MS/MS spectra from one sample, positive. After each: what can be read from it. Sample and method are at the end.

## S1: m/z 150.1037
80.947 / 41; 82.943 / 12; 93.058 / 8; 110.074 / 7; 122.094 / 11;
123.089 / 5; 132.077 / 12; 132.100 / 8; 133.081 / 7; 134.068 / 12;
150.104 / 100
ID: Ion formula probably C8H12N3+. A better scan would help confirm this. Observed at 850 s.

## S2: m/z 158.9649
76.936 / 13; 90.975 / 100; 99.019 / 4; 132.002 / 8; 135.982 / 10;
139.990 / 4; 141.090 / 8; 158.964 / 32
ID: Probably not a sample metabolite as such: salt cluster ion, C2H2O4Na3+. A better scan would help confirm this. Confidence 0.93. Observed at 853 s.

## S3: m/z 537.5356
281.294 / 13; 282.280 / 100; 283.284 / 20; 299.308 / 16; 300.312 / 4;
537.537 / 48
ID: [M+H]+ of C34H68N2O2; a weak lead is N-[2-(hexadecanoylamino)ethyl]hexadecanamide, CCCCCCCCCCCCCCCC(=O)NCCNC(=O)CCCCCCCCCCCCCCC or something close to it. Class: Fatty Acyls. Confidence 0.68. Observed at 855 s.
Peaks:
m/z 281.294 C18H37N2+
m/z 282.280 C18H36NO+
m/z 299.308 C18H39N2O+
m/z 537.537 C34H69N2O2+ precursor
Structure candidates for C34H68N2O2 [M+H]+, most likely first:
N-[2-(hexadecanoylamino)ethyl]hexadecanamide, CCCCCCCCCCCCCCCC(=O)NCCNC(=O)CCCCCCCCCCCCCCC, p=68%
something else, p=32%

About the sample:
Source: Citrus sinensis
MS platform: maXis 4G
Preparation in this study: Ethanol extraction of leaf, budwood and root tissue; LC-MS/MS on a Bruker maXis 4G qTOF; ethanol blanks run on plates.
Genotype: rootstock Swingle
Setting: orchard grove
Disease rating: 1
Extract: ethanol
Strain: Hamlin scion
Material: Budwood
Dataset: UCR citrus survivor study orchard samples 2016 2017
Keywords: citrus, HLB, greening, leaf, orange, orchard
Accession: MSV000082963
